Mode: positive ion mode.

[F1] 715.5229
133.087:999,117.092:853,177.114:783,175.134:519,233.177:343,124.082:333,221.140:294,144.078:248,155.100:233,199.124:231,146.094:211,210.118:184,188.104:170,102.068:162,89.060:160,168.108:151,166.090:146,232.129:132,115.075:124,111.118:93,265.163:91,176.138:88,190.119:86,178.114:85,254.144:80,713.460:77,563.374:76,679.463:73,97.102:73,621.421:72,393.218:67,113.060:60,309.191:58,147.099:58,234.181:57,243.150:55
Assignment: Tentative composition C36H75O13+. Estimated probability 0.58. RT 1106 s.
Annotated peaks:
- 89.060 = C4H9O2+
- 97.102 = C7H13+
- 111.118 = C8H15+
- 113.060 = C6H9O2+
- 115.075 = C6H11O2+
- 117.092 = C6H13O2+
- 265.163 = C19H21O+
- 309.191 = C14H29O7+
- 393.218 = C18H33O9+

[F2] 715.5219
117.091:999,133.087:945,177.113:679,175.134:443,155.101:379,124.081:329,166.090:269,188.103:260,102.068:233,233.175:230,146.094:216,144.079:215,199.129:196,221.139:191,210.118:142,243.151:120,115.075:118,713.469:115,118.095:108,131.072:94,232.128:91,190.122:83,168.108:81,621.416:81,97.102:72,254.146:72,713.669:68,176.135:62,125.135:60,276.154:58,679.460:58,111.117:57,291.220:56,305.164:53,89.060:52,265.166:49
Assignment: Tentative composition C36H75O13+. Estimated probability 0.58. RT 1108 s.
Annotated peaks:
- 89.060 = C4H9O2+
- 97.102 = C7H13+
- 111.117 = C8H15+
- 115.075 = C6H11O2+
- 117.091 = C6H13O2+
- 125.135 = C9H17+
- 131.072 = C6H11O3+
- 265.166 = C12H25O6+
- 291.220 = C15H31O5+
- 305.164 = C14H25O7+

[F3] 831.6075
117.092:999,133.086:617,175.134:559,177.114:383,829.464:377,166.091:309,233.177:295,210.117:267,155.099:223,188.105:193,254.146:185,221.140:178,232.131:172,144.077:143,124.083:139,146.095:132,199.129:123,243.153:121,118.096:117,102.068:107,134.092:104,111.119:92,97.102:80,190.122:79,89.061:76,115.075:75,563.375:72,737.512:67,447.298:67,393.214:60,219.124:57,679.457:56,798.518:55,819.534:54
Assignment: Likely formula C42H86O15 ([M+H]+, ion C42H87O15+). This scan alone may not settle the call. Estimated probability 0.73. RT 1109 s.
Annotated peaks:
- 89.061 = C4H9O2+
- 97.102 = C7H13+
- 111.119 = C8H15+
- 117.092 = C6H13O2+
- 219.124 = C10H19O5+
- 447.298 = C23H43O8+
Chance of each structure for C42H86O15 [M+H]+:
- CC(O)COC(C)COC(C)COC(C)COC(C)COC(C)COC(C)COC(C)COC(C)COC(C)COC(C)COC(C)COC(C)COC(C)CO 0.13
- none of these 0.87

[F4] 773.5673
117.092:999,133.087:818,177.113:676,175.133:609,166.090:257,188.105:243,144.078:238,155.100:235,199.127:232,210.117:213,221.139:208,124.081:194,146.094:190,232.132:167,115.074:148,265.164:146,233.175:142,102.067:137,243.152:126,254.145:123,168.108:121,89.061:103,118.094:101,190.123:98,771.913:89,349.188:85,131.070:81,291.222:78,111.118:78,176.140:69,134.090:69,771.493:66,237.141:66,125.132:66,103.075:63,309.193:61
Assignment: Likely formula C39H80O14 ([M+H]+, ion C39H81O14+). Likely class: Organooxygen compounds. Estimated probability 0.79. RT 1110 s.
Annotated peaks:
- 89.061 = C4H9O2+
- 103.075 = C5H11O2+
- 111.118 = C8H15+
- 117.092 = C6H13O2+
- 125.132 = C9H17+
- 131.070 = C6H11O3+
- 265.164 = C12H25O6+
- 291.222 = C15H31O5+
- 309.193 = C14H29O7+
- 349.188 = C16H29O8+

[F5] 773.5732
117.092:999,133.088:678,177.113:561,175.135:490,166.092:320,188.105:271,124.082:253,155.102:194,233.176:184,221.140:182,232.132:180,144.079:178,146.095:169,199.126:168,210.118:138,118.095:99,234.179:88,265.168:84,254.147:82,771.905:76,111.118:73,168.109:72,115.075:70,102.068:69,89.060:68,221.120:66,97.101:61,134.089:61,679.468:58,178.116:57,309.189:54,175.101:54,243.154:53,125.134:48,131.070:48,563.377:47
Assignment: Likely formula C39H80O14 ([M+H]+, ion C39H81O14+). This scan alone may not settle the call. Estimated probability 0.72. RT 1115 s.
Annotated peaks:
- 89.060 = C4H9O2+
- 97.101 = C7H13+
- 111.118 = C8H15+
- 115.075 = C6H11O2+
- 117.092 = C6H13O2+
- 125.134 = C9H17+
- 131.070 = C6H11O3+
- 221.120 = C13H17O3+
- 265.168 = C12H25O6+
- 309.189 = C21H25O2+

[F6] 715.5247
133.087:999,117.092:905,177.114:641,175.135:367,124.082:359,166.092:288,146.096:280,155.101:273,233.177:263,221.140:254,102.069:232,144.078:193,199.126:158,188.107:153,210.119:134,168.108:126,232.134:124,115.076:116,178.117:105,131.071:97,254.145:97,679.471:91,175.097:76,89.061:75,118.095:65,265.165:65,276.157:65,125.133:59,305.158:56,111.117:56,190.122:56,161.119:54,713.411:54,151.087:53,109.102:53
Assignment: Tentative composition C36H75O13+. Estimated probability 0.58. RT 1116 s.
Annotated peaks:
- 89.061 = C4H9O2+
- 109.102 = C8H13+
- 111.117 = C8H15+
- 115.076 = C6H11O2+
- 117.092 = C6H13O2+
- 125.133 = C9H17+
- 131.071 = C6H11O3+
- 161.119 = C8H17O3+
- 175.097 = C8H15O4+
- 265.165 = C12H25O6+
- 305.158 = C21H21O2+

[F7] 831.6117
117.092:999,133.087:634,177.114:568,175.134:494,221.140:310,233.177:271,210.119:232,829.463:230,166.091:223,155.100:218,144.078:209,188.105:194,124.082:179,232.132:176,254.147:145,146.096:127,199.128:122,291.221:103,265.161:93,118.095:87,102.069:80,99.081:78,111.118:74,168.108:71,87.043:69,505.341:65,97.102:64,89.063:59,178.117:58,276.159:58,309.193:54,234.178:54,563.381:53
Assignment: Likely formula C42H86O15 ([M+H]+, ion C42H87O15+). This scan alone may not settle the call. Estimated probability 0.73. RT 1117 s.
Annotated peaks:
- 87.043 = C4H7O2+
- 97.102 = C7H13+
- 99.081 = C6H11O+
- 111.118 = C8H15+
- 117.092 = C6H13O2+
- 265.161 = C19H21O+
- 291.221 = C15H31O5+
- 309.193 = C14H29O7+
Chance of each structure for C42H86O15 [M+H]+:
- CC(O)COC(C)COC(C)COC(C)COC(C)COC(C)COC(C)COC(C)COC(C)COC(C)COC(C)COC(C)COC(C)COC(C)CO 0.13
- none of these 0.87

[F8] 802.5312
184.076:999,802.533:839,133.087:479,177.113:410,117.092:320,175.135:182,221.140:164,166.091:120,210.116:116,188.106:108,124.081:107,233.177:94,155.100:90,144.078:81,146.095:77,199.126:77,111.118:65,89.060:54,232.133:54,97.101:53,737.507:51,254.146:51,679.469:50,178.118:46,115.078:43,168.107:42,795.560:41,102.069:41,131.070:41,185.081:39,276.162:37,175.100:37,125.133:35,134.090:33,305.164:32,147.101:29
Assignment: Small ions: 111.118 C8H15+, 97.101 C7H13+, 89.060 C4H9O2+. Formula: undetermined. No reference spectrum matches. RT 1118 s.

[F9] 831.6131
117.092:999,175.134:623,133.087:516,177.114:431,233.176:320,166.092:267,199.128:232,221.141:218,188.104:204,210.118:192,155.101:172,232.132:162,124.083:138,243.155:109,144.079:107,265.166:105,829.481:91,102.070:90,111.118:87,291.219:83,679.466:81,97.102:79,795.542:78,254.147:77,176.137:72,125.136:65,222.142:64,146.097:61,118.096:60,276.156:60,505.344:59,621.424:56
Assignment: Likely formula C42H86O15 ([M+H]+, ion C42H87O15+). Likely class: Organooxygen compounds. Estimated probability 0.79. RT 1122 s.
Annotated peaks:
- 97.102 = C7H13+
- 111.118 = C8H15+
- 117.092 = C6H13O2+
- 265.166 = C12H25O6+
- 291.219 = C15H31O5+
Chance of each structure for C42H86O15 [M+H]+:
- CC(O)COC(C)COC(C)COC(C)COC(C)COC(C)COC(C)COC(C)COC(C)COC(C)COC(C)COC(C)COC(C)COC(C)CO 0.13
- none of these 0.87

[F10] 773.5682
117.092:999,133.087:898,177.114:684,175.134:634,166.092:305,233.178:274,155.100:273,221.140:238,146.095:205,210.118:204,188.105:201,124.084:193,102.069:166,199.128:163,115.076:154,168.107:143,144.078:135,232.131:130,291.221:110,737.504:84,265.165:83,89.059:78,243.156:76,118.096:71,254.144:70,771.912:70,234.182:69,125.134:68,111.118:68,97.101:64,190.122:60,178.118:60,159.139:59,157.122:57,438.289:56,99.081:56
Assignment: Likely formula C39H80O14 ([M+H]+, ion C39H81O14+). Likely class: Organooxygen compounds. Estimated probability 0.79. RT 1123 s.
Annotated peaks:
- 89.059 = C4H9O2+
- 97.101 = C7H13+
- 99.081 = C6H11O+
- 111.118 = C8H15+
- 115.076 = C6H11O2+
- 117.092 = C6H13O2+
- 125.134 = C9H17+
- 157.122 = C9H17O2+
- 159.139 = C9H19O2+
- 265.165 = C12H25O6+
- 291.221 = C15H31O5+

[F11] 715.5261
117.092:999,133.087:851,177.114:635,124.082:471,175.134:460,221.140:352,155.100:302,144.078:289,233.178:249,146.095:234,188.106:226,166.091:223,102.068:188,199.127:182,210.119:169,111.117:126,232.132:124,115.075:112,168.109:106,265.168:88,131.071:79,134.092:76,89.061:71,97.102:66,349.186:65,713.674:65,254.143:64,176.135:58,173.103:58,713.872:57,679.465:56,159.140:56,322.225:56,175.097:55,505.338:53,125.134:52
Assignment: Tentative composition C36H75O13+. Estimated probability 0.58. RT 1124 s.
Annotated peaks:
- 89.061 = C4H9O2+
- 97.102 = C7H13+
- 111.117 = C8H15+
- 115.075 = C6H11O2+
- 117.092 = C6H13O2+
- 125.134 = C9H17+
- 131.071 = C6H11O3+
- 159.140 = C9H19O2+
- 175.097 = C8H15O4+
- 265.168 = C12H25O6+

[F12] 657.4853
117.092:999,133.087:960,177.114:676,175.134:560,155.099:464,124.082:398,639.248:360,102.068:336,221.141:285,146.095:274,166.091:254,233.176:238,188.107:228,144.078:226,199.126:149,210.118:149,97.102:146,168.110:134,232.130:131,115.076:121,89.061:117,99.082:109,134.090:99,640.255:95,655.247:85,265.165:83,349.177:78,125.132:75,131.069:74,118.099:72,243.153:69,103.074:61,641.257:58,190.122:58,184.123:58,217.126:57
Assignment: Small ions: 125.132 C9H17+, 118.099 C4H12N3O+, 97.102 C7H13+, 89.061 C4H9O2+. Formula: undetermined. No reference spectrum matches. RT 1125 s.

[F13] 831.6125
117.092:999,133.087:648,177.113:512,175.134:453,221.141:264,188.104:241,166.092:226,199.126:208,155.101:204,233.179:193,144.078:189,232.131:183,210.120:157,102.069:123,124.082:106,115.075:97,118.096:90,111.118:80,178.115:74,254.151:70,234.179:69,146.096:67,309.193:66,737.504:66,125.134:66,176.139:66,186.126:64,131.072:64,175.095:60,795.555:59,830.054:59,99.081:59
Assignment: Likely formula C42H86O15 ([M+H]+, ion C42H87O15+). Likely class: Organooxygen compounds. Estimated probability 0.78. RT 1128 s.
Annotated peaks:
- 99.081 = C6H11O+
- 111.118 = C8H15+
- 115.075 = C6H11O2+
- 117.092 = C6H13O2+
- 125.134 = C9H17+
- 131.072 = C6H11O3+
- 309.193 = C14H29O7+
Chance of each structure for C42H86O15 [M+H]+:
- CC(O)COC(C)COC(C)COC(C)COC(C)COC(C)COC(C)COC(C)COC(C)COC(C)COC(C)COC(C)COC(C)COC(C)CO 0.13
- none of these 0.87

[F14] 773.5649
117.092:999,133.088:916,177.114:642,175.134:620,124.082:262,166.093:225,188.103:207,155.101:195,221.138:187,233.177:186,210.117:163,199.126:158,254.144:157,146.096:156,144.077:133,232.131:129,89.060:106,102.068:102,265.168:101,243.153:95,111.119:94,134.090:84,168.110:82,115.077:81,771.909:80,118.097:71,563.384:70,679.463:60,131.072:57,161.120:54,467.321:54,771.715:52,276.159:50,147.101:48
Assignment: Likely formula C39H80O14 ([M+H]+, ion C39H81O14+). Likely class: Organooxygen compounds. Estimated probability 0.79. RT 1130 s.
Annotated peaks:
- 89.060 = C4H9O2+
- 111.119 = C8H15+
- 115.077 = C6H11O2+
- 117.092 = C6H13O2+
- 131.072 = C6H11O3+
- 161.120 = C8H17O3+
- 265.168 = C12H25O6+
- 467.321 = C23H47O9+

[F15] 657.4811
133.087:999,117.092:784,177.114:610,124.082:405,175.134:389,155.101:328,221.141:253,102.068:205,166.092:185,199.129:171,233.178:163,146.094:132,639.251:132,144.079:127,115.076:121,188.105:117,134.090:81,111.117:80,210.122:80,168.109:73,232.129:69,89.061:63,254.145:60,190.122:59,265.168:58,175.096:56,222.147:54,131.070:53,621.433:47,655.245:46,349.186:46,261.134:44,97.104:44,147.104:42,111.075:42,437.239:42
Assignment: Tentative composition C33H69O12+. This spectrum alone may not be enough to confirm it. Estimated probability 0.52. RT 1131 s.
Annotated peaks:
- 89.061 = C4H9O2+
- 111.117 = C8H15+
- 115.076 = C6H11O2+
- 117.092 = C6H13O2+
- 131.070 = C6H11O3+
- 147.104 = C7H15O3+
- 175.096 = C8H15O4+
- 261.134 = C12H21O6+
- 265.168 = C12H25O6+
Chance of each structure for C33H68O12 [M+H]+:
- PPG (11), CC(O)COC(C)COC(C)COC(C)COC(C)COC(C)COC(C)COC(C)COC(C)COC(C)COC(C)CO 0.37
- none of these 0.63

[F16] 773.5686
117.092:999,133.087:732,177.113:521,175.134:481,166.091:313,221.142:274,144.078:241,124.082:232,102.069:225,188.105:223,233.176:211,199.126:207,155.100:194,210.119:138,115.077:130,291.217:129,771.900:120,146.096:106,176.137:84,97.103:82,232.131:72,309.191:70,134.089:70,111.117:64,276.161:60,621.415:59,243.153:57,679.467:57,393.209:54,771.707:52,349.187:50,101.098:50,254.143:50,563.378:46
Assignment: Likely formula C39H80O14 ([M+H]+, ion C39H81O14+). Likely class: Organooxygen compounds. Estimated probability 0.79. RT 1134 s.
Annotated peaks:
- 97.103 = C7H13+
- 101.098 = C6H13O+
- 111.117 = C8H15+
- 115.077 = C6H11O2+
- 117.092 = C6H13O2+
- 291.217 = C15H31O5+
- 349.187 = C16H29O8+

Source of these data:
Source: Nostoc calcicola
Mass spectrometer: impact
Fraction: BB6
Dataset: Fractionation of strain 142 and 5
